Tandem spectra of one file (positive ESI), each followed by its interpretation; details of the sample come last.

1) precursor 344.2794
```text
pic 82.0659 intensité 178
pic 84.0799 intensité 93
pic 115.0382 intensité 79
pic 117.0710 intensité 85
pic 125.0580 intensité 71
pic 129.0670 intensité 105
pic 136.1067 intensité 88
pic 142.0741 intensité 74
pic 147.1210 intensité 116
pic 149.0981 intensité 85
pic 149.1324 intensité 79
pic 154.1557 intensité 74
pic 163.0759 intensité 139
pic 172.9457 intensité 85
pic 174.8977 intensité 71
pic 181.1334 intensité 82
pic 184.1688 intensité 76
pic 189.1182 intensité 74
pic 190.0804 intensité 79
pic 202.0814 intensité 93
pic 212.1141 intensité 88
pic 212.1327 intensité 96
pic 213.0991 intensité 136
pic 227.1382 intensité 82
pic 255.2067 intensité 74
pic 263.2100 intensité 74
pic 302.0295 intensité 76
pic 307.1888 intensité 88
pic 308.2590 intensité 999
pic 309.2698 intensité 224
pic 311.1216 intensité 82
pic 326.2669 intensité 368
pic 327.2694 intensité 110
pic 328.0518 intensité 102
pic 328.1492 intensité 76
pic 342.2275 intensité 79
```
Tentative composition C19H38NO4+. Retention time: 245 s.

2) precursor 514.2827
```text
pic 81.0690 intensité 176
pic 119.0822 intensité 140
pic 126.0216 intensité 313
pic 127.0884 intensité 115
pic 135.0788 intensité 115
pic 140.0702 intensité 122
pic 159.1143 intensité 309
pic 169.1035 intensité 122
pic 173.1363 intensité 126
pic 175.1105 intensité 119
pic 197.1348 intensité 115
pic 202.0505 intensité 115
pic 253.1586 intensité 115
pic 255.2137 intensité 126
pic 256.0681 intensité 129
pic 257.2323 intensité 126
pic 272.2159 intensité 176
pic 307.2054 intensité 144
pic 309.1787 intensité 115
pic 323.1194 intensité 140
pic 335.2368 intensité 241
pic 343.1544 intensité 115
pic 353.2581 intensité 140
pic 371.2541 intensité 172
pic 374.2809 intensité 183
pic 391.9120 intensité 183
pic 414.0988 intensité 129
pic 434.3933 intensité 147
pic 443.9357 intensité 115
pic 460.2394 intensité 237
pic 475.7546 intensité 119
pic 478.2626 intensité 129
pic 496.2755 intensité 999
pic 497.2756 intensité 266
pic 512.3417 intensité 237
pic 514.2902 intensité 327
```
Tentative composition C26H44NO7S+. Retention time: 247 s.

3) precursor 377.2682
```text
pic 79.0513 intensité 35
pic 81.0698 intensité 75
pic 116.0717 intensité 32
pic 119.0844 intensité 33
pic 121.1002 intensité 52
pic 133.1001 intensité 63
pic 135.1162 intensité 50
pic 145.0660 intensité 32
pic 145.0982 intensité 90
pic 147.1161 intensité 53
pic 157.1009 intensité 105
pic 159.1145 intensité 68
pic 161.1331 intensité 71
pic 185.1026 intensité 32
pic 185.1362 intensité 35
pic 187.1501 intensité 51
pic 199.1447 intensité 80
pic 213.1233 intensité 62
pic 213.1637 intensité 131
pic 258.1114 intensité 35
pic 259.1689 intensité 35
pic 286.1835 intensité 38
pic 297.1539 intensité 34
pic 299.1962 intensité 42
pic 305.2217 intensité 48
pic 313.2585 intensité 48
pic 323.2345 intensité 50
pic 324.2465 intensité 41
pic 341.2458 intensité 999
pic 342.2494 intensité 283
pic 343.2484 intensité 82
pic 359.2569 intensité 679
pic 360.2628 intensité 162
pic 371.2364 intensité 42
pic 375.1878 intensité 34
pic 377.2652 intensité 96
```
C23H37O4+; most likely C23H36O4 as [M+H]+. No structure assigned. Retention time: 256 s.
Annotated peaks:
  m/z 81.0698 C6H9+
  m/z 121.1002 C9H13+
  m/z 133.1001 C10H13+
  m/z 135.1162 C10H15+
  m/z 147.1161 C11H15+
  m/z 157.1009 C12H13+
  m/z 213.1637 C16H21+
  m/z 323.2345 C23H31O+
  m/z 341.2458 C23H33O2+
  m/z 359.2569 C23H35O3+
  m/z 377.2652 C23H37O4+ precursor

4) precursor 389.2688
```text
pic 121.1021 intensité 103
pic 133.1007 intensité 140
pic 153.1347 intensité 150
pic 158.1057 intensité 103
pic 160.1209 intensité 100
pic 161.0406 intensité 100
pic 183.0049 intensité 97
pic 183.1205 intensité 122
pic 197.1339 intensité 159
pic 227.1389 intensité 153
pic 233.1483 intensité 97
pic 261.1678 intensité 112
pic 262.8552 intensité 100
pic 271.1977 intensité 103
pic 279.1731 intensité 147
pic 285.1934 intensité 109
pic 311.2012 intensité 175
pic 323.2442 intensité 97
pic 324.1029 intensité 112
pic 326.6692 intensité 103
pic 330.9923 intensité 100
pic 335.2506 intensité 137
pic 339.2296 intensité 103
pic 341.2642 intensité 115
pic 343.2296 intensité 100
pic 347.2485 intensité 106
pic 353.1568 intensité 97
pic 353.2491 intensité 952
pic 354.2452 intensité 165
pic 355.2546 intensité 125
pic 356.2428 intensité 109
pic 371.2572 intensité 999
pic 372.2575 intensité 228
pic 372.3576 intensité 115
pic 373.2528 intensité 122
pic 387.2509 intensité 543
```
Losses from the precursor: H2O to 371.2572, CH4S to 341.2642. By mass alone: 133.1007 C10H13+. Retention time: 252 s.

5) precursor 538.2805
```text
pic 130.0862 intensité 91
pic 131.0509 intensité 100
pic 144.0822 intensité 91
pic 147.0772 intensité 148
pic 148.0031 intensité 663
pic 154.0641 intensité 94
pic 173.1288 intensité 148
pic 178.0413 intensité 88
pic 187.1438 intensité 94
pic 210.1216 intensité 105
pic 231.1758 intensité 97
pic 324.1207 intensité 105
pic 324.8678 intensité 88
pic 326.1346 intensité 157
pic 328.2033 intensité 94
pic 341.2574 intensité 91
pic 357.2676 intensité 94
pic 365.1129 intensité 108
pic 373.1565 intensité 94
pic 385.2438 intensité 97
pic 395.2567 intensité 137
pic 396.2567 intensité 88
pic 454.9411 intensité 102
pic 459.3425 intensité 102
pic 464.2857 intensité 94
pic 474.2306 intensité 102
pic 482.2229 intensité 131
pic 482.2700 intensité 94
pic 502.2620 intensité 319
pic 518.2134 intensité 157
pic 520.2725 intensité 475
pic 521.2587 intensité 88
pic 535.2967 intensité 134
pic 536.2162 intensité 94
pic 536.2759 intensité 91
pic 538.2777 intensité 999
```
C26H45NNaO7S+; most likely C26H45NO7S as [M+Na]+. No structure assigned. Retention time: 242 s.

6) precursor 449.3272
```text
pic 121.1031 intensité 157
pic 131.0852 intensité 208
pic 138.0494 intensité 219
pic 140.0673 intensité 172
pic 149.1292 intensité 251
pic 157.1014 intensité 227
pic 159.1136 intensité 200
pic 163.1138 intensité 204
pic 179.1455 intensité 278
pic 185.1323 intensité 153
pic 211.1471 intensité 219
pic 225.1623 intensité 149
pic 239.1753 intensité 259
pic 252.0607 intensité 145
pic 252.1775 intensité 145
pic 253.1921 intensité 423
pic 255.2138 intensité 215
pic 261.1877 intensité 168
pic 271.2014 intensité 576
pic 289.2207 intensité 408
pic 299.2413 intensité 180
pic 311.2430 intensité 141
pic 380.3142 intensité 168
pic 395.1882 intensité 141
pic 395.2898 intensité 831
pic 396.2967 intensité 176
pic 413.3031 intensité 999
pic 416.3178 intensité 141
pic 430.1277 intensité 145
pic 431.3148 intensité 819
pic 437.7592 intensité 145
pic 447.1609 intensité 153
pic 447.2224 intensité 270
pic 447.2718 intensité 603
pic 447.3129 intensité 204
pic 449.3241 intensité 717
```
The ion is C27H45O5+. This scan alone may not settle the call. Much of the strong signal is not assigned to this ion. Retention time: 252 s.

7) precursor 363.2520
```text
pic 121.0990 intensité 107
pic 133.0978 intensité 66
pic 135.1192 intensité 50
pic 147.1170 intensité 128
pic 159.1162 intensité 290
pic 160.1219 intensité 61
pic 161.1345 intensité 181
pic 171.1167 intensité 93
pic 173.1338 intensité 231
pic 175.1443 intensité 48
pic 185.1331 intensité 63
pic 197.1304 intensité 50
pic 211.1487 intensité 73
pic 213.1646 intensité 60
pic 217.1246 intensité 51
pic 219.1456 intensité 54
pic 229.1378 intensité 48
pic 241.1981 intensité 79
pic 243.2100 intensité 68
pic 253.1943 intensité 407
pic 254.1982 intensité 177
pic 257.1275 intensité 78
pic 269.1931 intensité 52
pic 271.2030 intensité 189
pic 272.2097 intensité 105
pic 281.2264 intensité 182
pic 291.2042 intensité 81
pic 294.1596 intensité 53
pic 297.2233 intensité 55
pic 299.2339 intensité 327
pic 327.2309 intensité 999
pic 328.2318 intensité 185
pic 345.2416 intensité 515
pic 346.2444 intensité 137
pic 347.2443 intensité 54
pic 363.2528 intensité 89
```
The ion is C22H35O4+. This scan alone may not settle the call. Retention time: 262 s.
Possible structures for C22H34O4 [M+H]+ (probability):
  CC1C(=O)OC2CC3C4CCC5CC(O)C(O)CC5(C)C4CCC3(C)C21, p=0.08
  CC1C(=O)OC2CC3C4CCC5CC(O)CCC5(C)C4CC(O)C3(C)C21, p=0.05
  CC12CCC(O)CC1CCC1C2CCC2(C)C(C=CC(=O)O)CCC12O, p=0.03
  something else, p=0.84
Annotated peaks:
  m/z 147.1170 C11H15+
  m/z 159.1162 C12H15+
  m/z 171.1167 C13H15+
  m/z 243.2100 C18H27+
  m/z 253.1943 C19H25+
  m/z 327.2309 C22H31O2+
  m/z 345.2416 C22H33O3+
  m/z 363.2528 C22H35O4+ precursor

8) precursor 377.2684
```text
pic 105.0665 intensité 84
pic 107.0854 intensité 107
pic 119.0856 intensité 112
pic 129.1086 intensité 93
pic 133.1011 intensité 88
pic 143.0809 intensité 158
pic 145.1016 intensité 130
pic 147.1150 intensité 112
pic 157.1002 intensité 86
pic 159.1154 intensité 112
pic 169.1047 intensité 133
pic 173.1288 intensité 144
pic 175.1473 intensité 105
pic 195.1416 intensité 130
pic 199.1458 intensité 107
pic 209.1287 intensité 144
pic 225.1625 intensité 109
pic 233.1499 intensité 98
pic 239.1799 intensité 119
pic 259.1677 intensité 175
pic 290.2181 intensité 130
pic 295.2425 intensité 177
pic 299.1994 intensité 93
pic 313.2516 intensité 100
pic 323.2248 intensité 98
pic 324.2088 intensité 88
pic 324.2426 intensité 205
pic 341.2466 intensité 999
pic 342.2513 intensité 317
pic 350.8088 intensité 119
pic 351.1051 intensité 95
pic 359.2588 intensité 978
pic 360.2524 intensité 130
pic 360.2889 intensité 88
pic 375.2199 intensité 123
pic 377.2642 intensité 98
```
The ion is C23H37O4+. Retention time: 257 s.

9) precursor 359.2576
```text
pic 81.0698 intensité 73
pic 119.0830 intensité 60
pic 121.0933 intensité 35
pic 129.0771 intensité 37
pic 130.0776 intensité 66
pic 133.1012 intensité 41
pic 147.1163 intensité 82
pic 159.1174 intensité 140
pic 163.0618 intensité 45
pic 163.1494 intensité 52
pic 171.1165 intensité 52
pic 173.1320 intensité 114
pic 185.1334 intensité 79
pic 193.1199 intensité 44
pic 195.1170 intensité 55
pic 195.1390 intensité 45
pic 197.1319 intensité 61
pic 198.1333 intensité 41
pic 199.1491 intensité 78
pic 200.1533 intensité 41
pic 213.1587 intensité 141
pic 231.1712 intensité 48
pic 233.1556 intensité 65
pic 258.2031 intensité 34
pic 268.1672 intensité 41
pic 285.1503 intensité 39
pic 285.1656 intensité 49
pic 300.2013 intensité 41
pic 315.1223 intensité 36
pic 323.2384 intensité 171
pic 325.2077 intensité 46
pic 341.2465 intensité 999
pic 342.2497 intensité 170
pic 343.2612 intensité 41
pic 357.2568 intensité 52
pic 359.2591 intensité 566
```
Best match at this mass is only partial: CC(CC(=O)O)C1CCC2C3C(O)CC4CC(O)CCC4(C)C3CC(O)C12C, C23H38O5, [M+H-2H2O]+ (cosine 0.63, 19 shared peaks). Candidate ion formulas, none certain: C23H35O3+ 0.91. Assuming C23H35O3+: peaks explained: 341.2465 C23H33O2+, 197.1319 C15H17+, 173.1320 C13H17+, 171.1165 C13H15+, 147.1163 C11H15+, 133.1012 C10H13+, 81.0698 C6H9+. Losses from the precursor: H2O to 341.2465. Retention time: 257 s.

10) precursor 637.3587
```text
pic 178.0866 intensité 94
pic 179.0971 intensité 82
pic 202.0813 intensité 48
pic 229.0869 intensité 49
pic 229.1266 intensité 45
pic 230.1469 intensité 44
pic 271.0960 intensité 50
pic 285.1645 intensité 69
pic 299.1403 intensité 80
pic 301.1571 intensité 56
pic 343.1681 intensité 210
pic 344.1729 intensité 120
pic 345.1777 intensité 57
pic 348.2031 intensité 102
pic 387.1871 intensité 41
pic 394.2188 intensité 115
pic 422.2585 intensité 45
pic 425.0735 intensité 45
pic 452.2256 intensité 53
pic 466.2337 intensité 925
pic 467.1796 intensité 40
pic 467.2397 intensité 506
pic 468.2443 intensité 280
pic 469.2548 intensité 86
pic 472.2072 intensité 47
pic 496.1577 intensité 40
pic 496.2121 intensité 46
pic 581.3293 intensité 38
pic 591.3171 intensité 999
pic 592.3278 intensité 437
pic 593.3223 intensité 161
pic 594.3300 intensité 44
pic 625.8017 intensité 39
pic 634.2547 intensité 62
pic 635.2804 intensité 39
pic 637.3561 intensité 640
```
Tentative composition C35H49N4O7+. Retention time: 248 s.

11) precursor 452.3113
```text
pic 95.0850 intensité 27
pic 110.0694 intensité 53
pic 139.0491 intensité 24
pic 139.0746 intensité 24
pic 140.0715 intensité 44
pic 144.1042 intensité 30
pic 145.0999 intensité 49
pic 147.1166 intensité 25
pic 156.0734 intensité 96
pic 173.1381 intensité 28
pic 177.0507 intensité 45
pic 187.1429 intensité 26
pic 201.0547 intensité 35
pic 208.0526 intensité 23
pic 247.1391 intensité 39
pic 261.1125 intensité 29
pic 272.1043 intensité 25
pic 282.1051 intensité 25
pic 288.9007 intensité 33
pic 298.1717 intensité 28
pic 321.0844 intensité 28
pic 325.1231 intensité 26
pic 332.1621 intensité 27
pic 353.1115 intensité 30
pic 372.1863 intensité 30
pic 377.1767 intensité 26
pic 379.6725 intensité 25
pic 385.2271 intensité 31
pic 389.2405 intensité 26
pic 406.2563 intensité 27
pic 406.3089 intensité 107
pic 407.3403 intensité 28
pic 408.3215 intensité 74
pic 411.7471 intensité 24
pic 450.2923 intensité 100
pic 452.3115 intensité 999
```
Tentative composition C24H42N3O5+. The call may need more than this one scan. Retention time: 256 s.

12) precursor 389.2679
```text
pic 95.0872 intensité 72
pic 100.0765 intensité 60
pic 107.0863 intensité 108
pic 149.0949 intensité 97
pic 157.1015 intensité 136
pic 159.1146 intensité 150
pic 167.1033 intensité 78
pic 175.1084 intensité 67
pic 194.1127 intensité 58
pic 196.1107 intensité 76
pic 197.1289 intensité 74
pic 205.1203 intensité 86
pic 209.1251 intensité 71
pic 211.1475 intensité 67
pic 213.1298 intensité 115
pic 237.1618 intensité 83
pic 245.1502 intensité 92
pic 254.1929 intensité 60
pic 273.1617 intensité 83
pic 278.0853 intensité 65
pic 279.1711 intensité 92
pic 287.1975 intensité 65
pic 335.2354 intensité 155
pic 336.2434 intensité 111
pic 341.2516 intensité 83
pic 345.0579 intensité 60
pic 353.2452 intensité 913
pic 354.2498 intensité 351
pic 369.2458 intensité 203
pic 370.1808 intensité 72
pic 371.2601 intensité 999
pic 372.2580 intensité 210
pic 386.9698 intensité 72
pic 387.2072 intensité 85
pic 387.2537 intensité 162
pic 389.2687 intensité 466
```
The ion is C24H37O4+. This scan alone may not settle the call. Retention time: 251 s.

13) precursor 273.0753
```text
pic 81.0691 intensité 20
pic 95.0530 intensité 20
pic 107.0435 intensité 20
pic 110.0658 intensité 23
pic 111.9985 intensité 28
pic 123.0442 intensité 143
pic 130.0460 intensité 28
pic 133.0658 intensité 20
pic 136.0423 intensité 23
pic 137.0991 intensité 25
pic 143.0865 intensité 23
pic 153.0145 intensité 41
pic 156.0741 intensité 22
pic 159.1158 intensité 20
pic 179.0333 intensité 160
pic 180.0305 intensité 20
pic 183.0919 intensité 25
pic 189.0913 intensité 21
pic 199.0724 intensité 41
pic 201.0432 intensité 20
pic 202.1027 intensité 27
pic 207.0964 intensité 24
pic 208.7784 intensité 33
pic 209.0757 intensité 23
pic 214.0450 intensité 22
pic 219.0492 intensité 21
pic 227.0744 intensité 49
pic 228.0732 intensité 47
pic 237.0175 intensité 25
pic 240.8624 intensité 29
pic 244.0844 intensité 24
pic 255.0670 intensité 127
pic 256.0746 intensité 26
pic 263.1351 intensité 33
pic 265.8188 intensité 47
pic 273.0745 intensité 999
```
The ion is C15H13O5+. Retention time: 245 s.

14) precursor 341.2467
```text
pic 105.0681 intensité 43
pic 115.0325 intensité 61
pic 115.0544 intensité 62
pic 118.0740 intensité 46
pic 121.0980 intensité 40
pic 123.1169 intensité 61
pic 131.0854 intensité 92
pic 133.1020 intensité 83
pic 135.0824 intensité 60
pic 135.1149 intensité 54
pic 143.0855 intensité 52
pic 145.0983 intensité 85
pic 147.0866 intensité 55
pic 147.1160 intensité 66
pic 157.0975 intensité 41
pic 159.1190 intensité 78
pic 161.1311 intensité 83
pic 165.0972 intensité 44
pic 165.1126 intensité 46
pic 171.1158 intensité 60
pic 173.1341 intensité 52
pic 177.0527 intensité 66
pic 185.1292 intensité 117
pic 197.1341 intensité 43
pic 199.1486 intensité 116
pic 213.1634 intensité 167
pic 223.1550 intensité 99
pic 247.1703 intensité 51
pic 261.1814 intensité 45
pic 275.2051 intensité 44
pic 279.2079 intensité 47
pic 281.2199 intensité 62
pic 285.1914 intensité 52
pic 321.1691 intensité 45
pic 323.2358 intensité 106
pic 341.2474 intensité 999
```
The ion is C23H33O2+. Retention time: 257 s.

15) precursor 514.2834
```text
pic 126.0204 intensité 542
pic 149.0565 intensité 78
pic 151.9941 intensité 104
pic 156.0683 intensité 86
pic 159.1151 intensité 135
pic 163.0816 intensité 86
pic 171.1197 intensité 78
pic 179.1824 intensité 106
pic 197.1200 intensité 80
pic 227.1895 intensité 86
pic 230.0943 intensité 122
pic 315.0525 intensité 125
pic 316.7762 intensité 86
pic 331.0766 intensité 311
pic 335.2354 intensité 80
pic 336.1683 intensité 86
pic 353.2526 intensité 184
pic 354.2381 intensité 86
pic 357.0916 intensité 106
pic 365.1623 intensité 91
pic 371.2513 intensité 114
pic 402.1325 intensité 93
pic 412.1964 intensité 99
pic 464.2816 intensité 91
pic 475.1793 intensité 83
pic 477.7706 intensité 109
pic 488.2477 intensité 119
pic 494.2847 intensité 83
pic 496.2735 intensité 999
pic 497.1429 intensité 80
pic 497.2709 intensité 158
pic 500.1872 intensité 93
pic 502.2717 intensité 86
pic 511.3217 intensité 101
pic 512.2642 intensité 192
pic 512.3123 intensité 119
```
Tentative composition C26H44NO7S+. This scan alone may not settle the call. Retention time: 254 s.

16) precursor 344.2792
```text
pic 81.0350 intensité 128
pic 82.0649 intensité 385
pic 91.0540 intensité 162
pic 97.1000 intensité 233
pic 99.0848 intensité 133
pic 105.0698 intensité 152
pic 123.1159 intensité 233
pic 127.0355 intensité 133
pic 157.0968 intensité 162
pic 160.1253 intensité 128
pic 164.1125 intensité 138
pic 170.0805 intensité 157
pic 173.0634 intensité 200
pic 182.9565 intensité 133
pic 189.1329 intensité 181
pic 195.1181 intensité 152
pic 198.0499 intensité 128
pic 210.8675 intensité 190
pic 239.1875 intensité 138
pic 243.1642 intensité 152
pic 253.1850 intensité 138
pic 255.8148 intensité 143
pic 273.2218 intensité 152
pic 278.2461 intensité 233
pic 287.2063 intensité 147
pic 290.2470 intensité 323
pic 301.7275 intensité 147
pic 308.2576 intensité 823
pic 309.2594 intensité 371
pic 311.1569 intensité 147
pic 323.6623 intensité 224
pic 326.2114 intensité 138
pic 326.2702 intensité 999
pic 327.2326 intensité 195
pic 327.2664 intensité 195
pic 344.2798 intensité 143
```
Tentative composition C19H38NO4+. Retention time: 244 s.

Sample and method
Source: Mus musculus
MS platform: maXis
Health: autism spectrum disorder model
Dataset: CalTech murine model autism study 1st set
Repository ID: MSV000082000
